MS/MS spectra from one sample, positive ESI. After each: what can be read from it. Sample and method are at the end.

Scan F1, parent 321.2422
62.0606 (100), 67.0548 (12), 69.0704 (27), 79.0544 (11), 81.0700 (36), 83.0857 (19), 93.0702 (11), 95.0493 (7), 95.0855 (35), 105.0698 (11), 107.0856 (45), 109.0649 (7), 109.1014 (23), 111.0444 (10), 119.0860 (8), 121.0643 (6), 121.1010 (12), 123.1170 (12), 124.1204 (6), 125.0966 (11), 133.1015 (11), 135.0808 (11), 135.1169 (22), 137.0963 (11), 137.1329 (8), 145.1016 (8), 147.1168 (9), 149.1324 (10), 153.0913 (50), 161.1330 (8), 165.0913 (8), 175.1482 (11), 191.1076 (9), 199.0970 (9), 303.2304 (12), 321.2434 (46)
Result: Ion formula C20H33O3+; adduct and structure open. Estimated probability 1.00. Elutes at 275 s.
Fragment ions: 67.0548 = C5H7+ | 69.0704 = C5H9+ | 79.0544 = C6H7+ | 81.0700 = C6H9+ | 83.0857 = C6H11+ | 93.0702 = C7H9+ | 95.0493 = C6H7O+ | 95.0855 = C7H11+ | 105.0698 = C8H9+ | 107.0856 = C8H11+ | 109.0649 = C7H9O+ | 109.1014 = C8H13+ | 111.0444 = C6H7O2+ | 119.0860 = C9H11+ | 121.0643 = C8H9O+ | 121.1010 = C9H13+ | 123.1170 = C9H15+ | 125.0966 = C8H13O+ | 133.1015 = C10H13+ | 135.0808 = C9H11O+ | 135.1169 = C10H15+ | 137.0963 = C9H13O+ | 137.1329 = C10H17+ | 145.1016 = C11H13+ | 147.1168 = C11H15+ | 149.1324 = C11H17+ | 153.0913 = C9H13O2+ | 161.1330 = C12H17+ | 165.0913 = C10H13O2+ | 175.1482 = C13H19+ | 191.1076 = C12H15O2+ | 321.2434 = C20H33O3+ precursor

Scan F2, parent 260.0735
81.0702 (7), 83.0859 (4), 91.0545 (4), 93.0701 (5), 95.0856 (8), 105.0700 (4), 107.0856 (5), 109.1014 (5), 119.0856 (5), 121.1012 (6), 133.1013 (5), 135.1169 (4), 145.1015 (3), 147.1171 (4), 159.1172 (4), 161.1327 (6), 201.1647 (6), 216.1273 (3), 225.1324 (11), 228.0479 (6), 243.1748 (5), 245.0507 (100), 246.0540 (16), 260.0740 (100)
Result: Small ions: 133.1013 C10H13+, 119.0856 C9H11+, 107.0856 C8H11+, 95.0856 C7H11+, 81.0702 C6H9+. Tentative formulas, best first: C14H14NO2S+ (63% of fragment height). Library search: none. Elutes at 297 s.

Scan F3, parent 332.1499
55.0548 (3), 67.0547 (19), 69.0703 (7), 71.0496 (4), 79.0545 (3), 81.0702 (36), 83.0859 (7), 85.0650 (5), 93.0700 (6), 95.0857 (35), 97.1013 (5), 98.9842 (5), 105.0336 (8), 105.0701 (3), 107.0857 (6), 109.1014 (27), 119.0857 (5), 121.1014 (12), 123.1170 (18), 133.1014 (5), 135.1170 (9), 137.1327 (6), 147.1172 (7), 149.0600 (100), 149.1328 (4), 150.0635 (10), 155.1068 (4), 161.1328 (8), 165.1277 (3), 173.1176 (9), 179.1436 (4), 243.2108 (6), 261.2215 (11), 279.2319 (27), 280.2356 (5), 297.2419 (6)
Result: Likely Diethylene glycol dibenzoate, O=C(OCCOCCOC(=O)c1ccccc1)c1ccccc1 or a close isomer (C18H18O5, [M+NH4]+). Estimated probability 0.74. Elutes at 279 s.
Fragment ions: 67.0547 = C5H7+ | 69.0703 = C5H9+ | 71.0496 = C4H7O+ | 81.0702 = C6H9+ | 83.0859 = C6H11+ | 85.0650 = C5H9O+ | 93.0700 = C7H9+ | 95.0857 = C7H11+ | 97.1013 = C7H13+ | 105.0336 = C7H5O+ | 107.0857 = C8H11+ | 109.1014 = C8H13+ | 119.0857 = C9H11+ | 121.1014 = C9H13+ | 123.1170 = C9H15+ | 133.1014 = C10H13+ | 135.1170 = C10H15+ | 137.1327 = C10H17+ | 147.1172 = C11H15+ | 149.0600 = C9H9O2+ | 149.1328 = C11H17+ | 155.1068 = C9H15O2+ | 161.1328 = C12H17+ | 173.1176 = C9H17O3+
Candidates for C18H18O5 [M+NH4]+, with the chance of each: Diethylene glycol dibenzoate, O=C(OCCOCCOC(=O)c1ccccc1)c1ccccc1 (0.40) | something else (0.60)

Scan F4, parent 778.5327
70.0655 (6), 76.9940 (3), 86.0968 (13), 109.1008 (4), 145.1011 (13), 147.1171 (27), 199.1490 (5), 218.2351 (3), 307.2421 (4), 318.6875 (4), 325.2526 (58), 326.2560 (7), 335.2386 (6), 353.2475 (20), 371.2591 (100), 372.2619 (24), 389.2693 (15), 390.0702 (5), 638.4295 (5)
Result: Small ions: 147.1171 C11H15+, 145.1011 C11H13+, 86.0968 C5H12N+, 70.0655 C4H8N+. No formula scored well. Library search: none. Elutes at 290 s.

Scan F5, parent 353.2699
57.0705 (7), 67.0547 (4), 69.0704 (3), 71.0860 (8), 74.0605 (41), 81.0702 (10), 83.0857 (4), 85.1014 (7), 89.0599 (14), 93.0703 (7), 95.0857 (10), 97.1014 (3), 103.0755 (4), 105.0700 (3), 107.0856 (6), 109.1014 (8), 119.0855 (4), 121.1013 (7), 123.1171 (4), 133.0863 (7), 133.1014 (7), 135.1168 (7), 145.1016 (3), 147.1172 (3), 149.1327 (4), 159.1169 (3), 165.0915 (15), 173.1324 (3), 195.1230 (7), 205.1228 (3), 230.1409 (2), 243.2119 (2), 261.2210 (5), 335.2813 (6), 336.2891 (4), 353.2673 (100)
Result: Ion formula C21H37O4+; adduct and structure open. This scan alone may not settle the call. Estimated probability 0.92. Elutes at 305 s.
Fragment ions: 57.0705 = C4H9+ | 67.0547 = C5H7+ | 69.0704 = C5H9+ | 71.0860 = C5H11+ | 81.0702 = C6H9+ | 83.0857 = C6H11+ | 85.1014 = C6H13+ | 93.0703 = C7H9+ | 95.0857 = C7H11+ | 97.1014 = C7H13+ | 103.0755 = C5H11O2+ | 105.0700 = C8H9+ | 107.0856 = C8H11+ | 109.1014 = C8H13+ | 119.0855 = C9H11+ | 121.1013 = C9H13+ | 123.1171 = C9H15+ | 133.1014 = C10H13+ | 135.1168 = C10H15+ | 145.1016 = C11H13+ | 147.1172 = C11H15+ | 149.1327 = C11H17+ | 159.1169 = C12H15+ | 165.0915 = C10H13O2+ | 173.1324 = C13H17+ | 261.2210 = C18H29O+ (C3H8O3 lost) | 353.2673 = C21H37O4+ precursor

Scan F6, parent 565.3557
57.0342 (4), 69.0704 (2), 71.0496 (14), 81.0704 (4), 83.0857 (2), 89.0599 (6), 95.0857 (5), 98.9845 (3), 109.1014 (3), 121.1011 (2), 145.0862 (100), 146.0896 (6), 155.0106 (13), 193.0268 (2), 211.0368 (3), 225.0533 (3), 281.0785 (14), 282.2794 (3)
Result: Small ions: 89.0599 C4H9O2+, 71.0496 C4H7O+. No formula scored well. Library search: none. Elutes at 307 s.

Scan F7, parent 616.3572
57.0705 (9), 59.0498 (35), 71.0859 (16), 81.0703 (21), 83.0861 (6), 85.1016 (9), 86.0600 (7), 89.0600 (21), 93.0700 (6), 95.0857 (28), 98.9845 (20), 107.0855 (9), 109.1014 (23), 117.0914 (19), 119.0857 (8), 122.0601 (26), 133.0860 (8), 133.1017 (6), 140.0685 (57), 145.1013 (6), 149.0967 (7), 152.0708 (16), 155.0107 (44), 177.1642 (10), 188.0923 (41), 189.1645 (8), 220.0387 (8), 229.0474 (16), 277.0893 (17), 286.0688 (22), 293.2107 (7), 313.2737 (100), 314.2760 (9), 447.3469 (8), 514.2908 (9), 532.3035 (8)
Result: Small ions: 149.0967 C10H13O+, 145.1013 C11H13+, 133.1017 C10H13+, 119.0857 C9H11+, 117.0914 C6H13O2+, 109.1014 C8H13+, 107.0855 C8H11+, 95.0857 C7H11+, 93.0700 C7H9+, 89.0600 C4H9O2+, 86.0600 C4H8NO+, 85.1016 C6H13+, 83.0861 C6H11+, 81.0703 C6H9+, 71.0859 C5H11+, 59.0498 C3H7O+, 57.0705 C4H9+. Possible markers: 89.0600 (polyethylene glycol unit). Tentative formulas, best first: C29H56NNaO9P+ (97% of fragment height). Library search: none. Elutes at 304 s.

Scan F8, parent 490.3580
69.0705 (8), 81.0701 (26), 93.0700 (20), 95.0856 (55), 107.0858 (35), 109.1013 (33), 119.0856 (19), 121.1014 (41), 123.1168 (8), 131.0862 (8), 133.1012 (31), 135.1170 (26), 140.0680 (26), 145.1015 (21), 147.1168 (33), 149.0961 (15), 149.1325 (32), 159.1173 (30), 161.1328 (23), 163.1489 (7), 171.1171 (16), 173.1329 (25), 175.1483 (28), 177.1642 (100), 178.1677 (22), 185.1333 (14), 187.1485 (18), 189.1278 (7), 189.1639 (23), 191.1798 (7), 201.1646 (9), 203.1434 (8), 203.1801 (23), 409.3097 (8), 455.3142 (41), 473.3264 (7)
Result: Small ions: 173.1329 C13H17+, 171.1171 C13H15+, 163.1489 C12H19+, 161.1328 C12H17+, 159.1173 C12H15+, 149.1325 C11H17+, 147.1168 C11H15+, 145.1015 C11H13+, 135.1170 C10H15+, 133.1012 C10H13+, 131.0862 C10H11+, 123.1168 C9H15+, 121.1014 C9H13+, 119.0856 C9H11+, 109.1013 C8H13+, 107.0858 C8H11+, 95.0856 C7H11+, 93.0700 C7H9+, 81.0701 C6H9+, 69.0705 C5H9+. No formula scored well. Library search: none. Elutes at 277 s.

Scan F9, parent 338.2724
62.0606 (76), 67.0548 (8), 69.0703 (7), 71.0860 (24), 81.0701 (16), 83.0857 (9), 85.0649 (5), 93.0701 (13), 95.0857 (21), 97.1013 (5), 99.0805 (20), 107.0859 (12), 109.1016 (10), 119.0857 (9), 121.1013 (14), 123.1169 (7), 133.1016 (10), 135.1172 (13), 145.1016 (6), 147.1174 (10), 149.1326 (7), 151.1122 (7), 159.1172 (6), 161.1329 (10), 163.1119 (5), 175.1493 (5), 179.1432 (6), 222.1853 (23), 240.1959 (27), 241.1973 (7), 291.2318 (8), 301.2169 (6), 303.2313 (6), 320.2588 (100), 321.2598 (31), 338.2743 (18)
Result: Small ions: 135.1172 C10H15+, 133.1016 C10H13+, 123.1169 C9H15+, 121.1013 C9H13+, 119.0857 C9H11+, 109.1016 C8H13+, 107.0859 C8H11+, 97.1013 C7H13+, 95.0857 C7H11+, 93.0701 C7H9+, 83.0857 C6H11+, 81.0701 C6H9+, 71.0860 C5H11+, 69.0703 C5H9+, 67.0548 C5H7+, 62.0606 C2H8NO+. No formula scored well. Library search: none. Elutes at 295 s.

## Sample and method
Species: Mus musculus
Instrument: QExactive
Material: feces
Strain: DBA/2J
Time: 1 week
Data set: Mouse Paroxetine administration
Repository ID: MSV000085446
